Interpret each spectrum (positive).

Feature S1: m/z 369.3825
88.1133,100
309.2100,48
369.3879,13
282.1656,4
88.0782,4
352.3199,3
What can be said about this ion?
Best ion formula, uncertain: C23H49N2O+. RT = 2.7 min

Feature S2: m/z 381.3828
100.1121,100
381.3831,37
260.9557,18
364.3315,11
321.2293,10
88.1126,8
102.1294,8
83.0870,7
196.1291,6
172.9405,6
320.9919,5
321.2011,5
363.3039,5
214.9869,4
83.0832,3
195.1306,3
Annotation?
Best ion formula, uncertain: C24H49N2O+. RT = 2.7 min.
Annotated peaks: 88.1126: C5H14N+ | 100.1121: C6H14N+ | 381.3831: C24H49N2O+ (precursor)

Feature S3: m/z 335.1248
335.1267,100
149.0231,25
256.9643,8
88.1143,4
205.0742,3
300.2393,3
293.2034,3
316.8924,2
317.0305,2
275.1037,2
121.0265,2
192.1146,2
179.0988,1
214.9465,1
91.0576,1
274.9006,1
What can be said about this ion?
Likely Benzyl butyl phthalate, CCCCOC(=O)c1ccccc1C(=O)OCc1ccccc1 or a close isomer (C19H20O4, [M+Na]+). Likely class: Benzene and substituted derivatives. This ion alone may not settle the call. RT = 2.7 min.
Annotated peaks: 121.0265: C5H6NaO2+ | 149.0231: C8H5O3+ | 275.1037: C17H16NaO2+ (loss of C2H4O2) | 335.1267: C19H20NaO4+ (precursor)

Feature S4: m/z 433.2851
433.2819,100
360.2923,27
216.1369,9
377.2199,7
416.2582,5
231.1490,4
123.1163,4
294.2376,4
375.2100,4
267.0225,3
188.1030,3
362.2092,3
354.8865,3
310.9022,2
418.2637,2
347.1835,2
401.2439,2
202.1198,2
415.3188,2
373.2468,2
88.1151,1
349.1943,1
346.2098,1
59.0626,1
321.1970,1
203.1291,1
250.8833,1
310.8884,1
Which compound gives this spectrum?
Best ion formula, uncertain: C28H37N2O2+. This scan alone may not settle the call. RT = 2.7 min

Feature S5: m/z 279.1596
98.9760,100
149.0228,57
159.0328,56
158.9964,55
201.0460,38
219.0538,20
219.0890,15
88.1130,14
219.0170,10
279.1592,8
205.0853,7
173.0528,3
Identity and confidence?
Probably not a sample metabolite as such: calcium adduct ion, CaC10H27N2O4+. RT = 2.8 min

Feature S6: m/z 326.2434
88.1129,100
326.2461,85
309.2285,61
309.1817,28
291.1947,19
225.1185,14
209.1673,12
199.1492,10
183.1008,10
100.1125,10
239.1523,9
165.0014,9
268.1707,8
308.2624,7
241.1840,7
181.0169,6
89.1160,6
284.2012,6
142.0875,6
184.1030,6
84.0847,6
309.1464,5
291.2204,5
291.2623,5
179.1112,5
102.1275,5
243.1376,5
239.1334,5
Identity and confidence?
Fragments with one fitting formula: 100.1125 C6H14N+, 88.1129 C5H14N+. RT = 2.8 min

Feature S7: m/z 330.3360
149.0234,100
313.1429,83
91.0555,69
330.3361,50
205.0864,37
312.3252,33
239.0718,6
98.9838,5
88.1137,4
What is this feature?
Best ion formula, uncertain: C20H44NO2+. Some main peaks are unassigned, so the spectrum may be mixed. RT = 2.8 min

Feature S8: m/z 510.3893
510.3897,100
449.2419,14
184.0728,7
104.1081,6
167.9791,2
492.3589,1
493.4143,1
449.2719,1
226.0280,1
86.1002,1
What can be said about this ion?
Composition C26H57NO6P+; not identified further. RT = 2.9 min

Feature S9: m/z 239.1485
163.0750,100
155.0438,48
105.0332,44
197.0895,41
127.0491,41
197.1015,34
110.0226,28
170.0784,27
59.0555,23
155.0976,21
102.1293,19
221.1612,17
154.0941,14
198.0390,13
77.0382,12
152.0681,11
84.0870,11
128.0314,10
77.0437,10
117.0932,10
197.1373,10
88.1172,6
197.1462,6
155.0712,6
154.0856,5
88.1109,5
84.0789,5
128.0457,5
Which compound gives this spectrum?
Precursor loses C3H6 to 197.1015. Fragments with one fitting formula: 88.1109 C5H14N+. RT = 2.9 min

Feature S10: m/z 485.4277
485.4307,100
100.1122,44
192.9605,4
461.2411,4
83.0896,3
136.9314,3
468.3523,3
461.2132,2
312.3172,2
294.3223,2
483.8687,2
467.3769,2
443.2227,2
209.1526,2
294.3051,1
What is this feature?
Candidate ion formulas, none certain: C28H57N2O4+ 0.09. Fragments with one fitting formula: 100.1122 C6H14N+. RT = 2.9 min

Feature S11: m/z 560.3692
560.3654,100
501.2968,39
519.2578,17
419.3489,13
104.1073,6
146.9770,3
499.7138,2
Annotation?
Probably LPC 19:0, C27H56NO7P, as [M+Na]+. RT = 2.9 min.
Annotated peaks: 104.1073: C5H14NO+ | 419.3489: C25H48NaO3+ | 501.2968: C24H47NaO7P+ (loss of C3H9N) | 560.3654: C27H56NNaO7P+ (precursor)

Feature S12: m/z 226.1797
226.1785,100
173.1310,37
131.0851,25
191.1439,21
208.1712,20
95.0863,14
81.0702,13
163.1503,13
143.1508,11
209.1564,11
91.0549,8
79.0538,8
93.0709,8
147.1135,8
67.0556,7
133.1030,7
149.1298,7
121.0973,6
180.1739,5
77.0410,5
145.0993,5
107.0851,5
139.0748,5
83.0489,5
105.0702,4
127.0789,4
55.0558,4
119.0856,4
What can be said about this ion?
Composition C13H24NO2+; not identified further. This scan alone may not settle the call. RT = 3.0 min

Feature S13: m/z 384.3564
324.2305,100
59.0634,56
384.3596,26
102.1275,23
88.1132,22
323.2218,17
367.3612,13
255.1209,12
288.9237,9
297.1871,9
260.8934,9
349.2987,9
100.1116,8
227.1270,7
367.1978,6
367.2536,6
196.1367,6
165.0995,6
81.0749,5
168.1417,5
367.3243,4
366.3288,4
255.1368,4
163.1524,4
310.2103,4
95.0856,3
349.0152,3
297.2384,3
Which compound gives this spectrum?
Fragments with one fitting formula: 102.1275 C6H16N+, 100.1116 C6H14N+, 88.1132 C5H14N+. RT = 3.0 min

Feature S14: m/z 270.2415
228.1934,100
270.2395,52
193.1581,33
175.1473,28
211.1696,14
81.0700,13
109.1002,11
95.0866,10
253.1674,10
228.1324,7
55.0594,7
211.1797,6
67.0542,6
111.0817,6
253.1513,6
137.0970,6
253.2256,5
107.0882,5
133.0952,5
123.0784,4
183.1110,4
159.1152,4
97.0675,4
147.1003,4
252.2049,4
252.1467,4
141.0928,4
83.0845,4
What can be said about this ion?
Precursor loses C3H9N to 211.1696. Fragments with one fitting formula: 81.0700 C6H9+, 67.0542 C5H7+. RT = 3.1 min

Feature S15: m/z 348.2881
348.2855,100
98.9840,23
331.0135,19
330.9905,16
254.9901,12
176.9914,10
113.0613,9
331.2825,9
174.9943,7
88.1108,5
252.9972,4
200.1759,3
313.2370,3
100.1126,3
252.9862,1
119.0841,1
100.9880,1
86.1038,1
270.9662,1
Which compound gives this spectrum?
Best ion formula, uncertain: C20H39NNaO2+. This ion alone may not settle the call. RT = 3.1 min

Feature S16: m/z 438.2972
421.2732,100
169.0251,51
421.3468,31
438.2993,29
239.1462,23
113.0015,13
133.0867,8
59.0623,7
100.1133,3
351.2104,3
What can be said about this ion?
Precursor loses NH3 to 421.2732. Fragments with one fitting formula: 133.0867 C6H13O3+. RT = 3.1 min

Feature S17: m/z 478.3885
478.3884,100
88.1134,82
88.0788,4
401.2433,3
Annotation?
Composition C29H52NO4+; not identified further. This scan alone may not settle the call. RT = 3.1 min

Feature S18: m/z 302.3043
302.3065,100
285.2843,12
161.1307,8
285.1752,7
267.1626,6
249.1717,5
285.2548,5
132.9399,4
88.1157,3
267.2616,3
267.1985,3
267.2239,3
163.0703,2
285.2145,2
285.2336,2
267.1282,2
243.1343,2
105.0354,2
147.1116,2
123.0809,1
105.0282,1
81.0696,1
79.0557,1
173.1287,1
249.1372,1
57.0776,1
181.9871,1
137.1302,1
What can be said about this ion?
Best ion formula, uncertain: C18H40NO2+. RT = 3.1 min

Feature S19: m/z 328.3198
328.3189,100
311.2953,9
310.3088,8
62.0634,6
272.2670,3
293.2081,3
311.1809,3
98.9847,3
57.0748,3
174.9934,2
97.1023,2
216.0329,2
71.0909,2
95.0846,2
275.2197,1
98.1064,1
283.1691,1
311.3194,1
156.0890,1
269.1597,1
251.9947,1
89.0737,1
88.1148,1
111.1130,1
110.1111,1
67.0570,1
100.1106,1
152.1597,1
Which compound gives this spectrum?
[M+H]+ of C20H41NO2; a weak lead is NAE 18:0, CCCCCCCCCCCCCCCCCC(=O)NCCO or something close to it. RT = 3.1 min

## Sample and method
Organism: Mus musculus
Sample metadata: material: sciatic nerve; enos background: +/+; genotype: db/db; health: diabetic
Project: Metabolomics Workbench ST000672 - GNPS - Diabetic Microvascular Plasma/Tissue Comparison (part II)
